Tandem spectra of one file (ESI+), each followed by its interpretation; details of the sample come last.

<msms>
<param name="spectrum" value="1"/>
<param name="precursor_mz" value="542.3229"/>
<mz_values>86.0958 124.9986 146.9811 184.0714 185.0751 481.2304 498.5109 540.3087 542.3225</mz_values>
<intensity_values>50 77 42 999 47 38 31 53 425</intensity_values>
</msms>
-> Probably LPC 20:5, C28H48NO7P, as [M+H]+. Confidence 0.80. Elutes at 464 s.
Peaks: 86.0958: C5H12N+; 124.9986: C2H6O4P+; 184.0714: C5H15NO4P+; 542.3225: C28H49NO7P+ precursor

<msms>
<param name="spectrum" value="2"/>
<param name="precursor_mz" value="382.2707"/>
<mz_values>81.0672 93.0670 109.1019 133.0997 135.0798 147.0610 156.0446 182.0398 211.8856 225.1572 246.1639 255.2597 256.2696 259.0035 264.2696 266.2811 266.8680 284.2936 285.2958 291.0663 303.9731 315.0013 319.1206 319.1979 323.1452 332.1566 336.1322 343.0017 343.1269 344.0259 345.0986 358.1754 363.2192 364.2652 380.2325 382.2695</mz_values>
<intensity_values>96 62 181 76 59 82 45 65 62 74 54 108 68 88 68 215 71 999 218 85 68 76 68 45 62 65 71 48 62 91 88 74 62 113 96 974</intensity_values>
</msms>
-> A weak lead: SPBP 18:0;O2, C18H40NO5P, [M+H]+. Confidence 0.58. Elutes at 467 s.
Peaks: 133.0997: C10H13+; 135.0798: C9H11O+; 284.2936: C18H38NO+ (H3PO4 lost); 382.2695: C18H41NO5P+ precursor

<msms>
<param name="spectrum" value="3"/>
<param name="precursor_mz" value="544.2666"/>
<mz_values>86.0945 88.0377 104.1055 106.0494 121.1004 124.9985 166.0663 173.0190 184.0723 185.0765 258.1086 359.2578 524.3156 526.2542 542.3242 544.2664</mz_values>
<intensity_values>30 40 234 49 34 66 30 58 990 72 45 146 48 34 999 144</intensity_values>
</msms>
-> Tentative composition C26H43NO9P+. Likely class: Glycerophospholipids. Confidence 0.78. Elutes at 469 s.
Peaks: 88.0377: C3H6NO2+; 104.1055: C5H14NO+; 106.0494: C3H8NO3+; 124.9985: C2H6O4P+; 173.0190: C3H10O6P+; 184.0723: C5H15NO4P+; 359.2578: C23H35O3+; 544.2664: C26H43NO9P+ precursor

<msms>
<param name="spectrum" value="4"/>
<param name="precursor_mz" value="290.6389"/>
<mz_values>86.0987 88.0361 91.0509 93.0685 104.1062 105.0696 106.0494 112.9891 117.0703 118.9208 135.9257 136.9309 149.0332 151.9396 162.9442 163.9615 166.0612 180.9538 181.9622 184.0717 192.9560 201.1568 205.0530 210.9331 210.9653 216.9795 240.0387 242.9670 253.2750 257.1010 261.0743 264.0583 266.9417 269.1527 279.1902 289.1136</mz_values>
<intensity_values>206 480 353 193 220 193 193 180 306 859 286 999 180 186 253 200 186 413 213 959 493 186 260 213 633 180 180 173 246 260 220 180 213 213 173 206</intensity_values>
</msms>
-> No formula scored well. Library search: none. Elutes at 470 s.

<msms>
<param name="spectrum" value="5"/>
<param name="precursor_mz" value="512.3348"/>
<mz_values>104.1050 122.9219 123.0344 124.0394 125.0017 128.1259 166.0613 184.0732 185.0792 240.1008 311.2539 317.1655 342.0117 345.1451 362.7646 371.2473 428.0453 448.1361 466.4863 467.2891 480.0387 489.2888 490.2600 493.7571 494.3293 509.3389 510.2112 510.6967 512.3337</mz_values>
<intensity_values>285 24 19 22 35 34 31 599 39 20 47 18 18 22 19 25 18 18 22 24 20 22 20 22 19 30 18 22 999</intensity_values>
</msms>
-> A weak lead: LPC 16:0;O, C24H50NO8P, [M+H]+. Confidence 0.92. Elutes at 470 s.
Peaks: 104.1050: C5H14NO+; 166.0613: C5H13NO3P+; 311.2539: C19H35O3+; 512.3337: C24H51NO8P+ precursor

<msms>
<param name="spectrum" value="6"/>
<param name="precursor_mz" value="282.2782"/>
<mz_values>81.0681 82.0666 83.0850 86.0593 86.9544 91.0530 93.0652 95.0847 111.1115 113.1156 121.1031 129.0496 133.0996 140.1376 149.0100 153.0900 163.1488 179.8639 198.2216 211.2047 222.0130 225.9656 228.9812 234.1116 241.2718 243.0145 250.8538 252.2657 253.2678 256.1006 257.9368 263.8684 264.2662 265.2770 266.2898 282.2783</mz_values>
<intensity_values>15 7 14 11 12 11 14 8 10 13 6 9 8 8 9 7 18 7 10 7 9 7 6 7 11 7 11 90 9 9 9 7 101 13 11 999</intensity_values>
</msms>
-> Ion formula C18H36NO+; adduct and structure open. Confidence 1.00. Elutes at 471 s.
Peaks: 81.0681: C6H9+; 83.0850: C6H11+; 86.0593: C4H8NO+; 91.0530: C7H7+; 95.0847: C7H11+; 133.0996: C10H13+; 198.2216: C13H28N+ (C5H8O lost); 211.2047: C14H27O+ (C4H9N lost); 252.2657: C17H34N+ (CH2O lost); 264.2662: C18H34N+ (H2O lost); 282.2783: C18H36NO+ precursor

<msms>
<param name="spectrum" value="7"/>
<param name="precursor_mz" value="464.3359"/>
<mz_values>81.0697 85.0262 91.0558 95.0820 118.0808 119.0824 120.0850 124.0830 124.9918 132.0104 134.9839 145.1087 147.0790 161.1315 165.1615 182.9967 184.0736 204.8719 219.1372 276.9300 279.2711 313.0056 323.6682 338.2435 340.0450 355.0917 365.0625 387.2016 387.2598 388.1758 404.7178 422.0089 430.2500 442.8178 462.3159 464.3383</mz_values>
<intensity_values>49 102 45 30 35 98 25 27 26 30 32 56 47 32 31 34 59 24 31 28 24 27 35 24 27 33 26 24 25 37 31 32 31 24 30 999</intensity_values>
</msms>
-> Low-mass fragments fit 161.1315 C12H17+, 81.0697 C6H9+. No formula scored well. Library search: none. Elutes at 472 s.

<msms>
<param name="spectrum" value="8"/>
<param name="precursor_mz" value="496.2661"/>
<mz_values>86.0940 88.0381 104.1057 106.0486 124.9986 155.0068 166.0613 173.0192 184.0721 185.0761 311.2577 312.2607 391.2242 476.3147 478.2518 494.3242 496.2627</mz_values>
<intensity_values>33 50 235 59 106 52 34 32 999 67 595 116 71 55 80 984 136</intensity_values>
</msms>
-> A weak lead: LPS 16:1, C22H42NO9P, [M+H]+. Confidence 0.51. Elutes at 473 s.
Peaks: 88.0381: C3H6NO2+; 104.1057: C5H14NO+; 106.0486: C3H8NO3+; 124.9986: C2H6O4P+; 184.0721: C5H15NO4P+; 311.2577: C19H35O3+; 391.2242: C19H36O6P+; 478.2518: C22H41NO8P+ (H2O lost); 496.2627: C22H43NO9P+ precursor

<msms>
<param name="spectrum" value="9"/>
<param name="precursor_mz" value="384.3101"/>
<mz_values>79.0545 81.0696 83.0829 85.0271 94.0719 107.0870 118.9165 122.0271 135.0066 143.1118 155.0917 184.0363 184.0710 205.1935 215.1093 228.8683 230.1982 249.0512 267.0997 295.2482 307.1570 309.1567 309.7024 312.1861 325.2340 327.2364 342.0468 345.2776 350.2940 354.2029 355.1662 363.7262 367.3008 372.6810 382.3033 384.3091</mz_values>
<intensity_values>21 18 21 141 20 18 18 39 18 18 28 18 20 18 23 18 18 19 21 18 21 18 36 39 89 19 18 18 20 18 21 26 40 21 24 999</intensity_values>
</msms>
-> Tentative composition C22H42NO4+. Elutes at 473 s.

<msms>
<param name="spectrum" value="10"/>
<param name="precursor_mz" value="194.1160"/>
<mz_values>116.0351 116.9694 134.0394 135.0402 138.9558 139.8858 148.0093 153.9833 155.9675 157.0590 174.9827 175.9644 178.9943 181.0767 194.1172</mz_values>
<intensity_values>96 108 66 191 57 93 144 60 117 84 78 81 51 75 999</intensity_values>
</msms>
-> Tentative composition C11H16NO2+. This scan alone may not settle the call. Elutes at 479 s.

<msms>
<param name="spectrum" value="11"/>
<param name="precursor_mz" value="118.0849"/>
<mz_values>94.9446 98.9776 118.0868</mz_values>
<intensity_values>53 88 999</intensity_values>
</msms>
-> Tentative composition C5H12NO2+. This scan alone may not settle the call. Elutes at 479 s.

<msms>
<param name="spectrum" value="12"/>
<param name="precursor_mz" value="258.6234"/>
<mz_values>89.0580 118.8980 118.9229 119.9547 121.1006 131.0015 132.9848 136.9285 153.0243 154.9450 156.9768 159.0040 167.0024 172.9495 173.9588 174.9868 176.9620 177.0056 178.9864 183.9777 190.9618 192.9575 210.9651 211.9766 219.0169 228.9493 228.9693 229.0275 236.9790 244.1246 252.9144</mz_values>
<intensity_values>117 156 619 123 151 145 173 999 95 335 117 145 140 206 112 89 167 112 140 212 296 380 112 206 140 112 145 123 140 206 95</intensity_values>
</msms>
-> Reads as inorganic or metal-containing ion. This scan alone may not settle the call. Confidence 0.76. Elutes at 480 s.

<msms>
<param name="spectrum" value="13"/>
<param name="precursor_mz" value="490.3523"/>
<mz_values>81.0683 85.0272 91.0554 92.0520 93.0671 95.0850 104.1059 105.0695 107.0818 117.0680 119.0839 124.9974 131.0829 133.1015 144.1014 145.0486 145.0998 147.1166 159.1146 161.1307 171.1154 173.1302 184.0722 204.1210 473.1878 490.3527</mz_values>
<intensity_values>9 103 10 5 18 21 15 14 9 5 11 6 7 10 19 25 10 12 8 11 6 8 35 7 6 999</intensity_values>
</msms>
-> Low-mass fragments fit 171.1154 C13H15+, 147.1166 C11H15+, 145.0998 C11H13+, 105.0695 C8H9+, 104.1059 C5H14NO+, 95.0850 C7H11+. No formula scored well. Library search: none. Elutes at 481 s.

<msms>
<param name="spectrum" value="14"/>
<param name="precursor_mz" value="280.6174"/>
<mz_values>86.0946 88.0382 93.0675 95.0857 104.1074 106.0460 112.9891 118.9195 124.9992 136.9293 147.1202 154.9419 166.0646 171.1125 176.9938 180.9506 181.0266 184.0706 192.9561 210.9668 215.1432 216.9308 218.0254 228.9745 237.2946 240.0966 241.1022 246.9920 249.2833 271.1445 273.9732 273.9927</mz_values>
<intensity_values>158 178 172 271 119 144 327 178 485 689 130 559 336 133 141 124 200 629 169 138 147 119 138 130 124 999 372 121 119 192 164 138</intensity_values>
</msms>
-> No formula scored well. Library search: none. Elutes at 482 s.

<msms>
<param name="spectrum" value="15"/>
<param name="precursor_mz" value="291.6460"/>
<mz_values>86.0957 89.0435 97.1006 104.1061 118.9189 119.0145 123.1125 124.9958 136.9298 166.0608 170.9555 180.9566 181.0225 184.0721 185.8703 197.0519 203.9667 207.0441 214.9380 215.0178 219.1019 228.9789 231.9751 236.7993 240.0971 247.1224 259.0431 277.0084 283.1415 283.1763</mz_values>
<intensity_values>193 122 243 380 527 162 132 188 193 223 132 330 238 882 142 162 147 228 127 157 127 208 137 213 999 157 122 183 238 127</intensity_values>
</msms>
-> Low-mass fragments fit 86.0957 C5H12N+. No formula scored well. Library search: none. Elutes at 486 s.

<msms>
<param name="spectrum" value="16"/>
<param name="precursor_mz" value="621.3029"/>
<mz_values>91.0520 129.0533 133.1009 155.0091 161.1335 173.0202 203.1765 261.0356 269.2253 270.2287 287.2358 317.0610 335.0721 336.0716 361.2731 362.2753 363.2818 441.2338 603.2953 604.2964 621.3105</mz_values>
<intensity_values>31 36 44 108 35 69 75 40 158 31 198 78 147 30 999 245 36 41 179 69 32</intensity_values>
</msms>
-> Probably LPI 20:4, C29H49O12P, as [M+H]+. Confidence 0.87. Elutes at 494 s.
Peaks: 133.1009: C10H13+; 155.0091: C3H8O5P+; 173.0202: C3H10O6P+; 203.1765: C15H23+; 269.2253: C20H29+; 287.2358: C20H31O+; 361.2731: C23H37O3+; 441.2338: C23H38O6P+

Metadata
Organism or sample type: Mus musculus
MS platform: maXis
Preparation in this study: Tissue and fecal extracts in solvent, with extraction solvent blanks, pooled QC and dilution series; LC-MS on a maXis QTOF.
Dataset: CalTech murine model autism study
Keywords: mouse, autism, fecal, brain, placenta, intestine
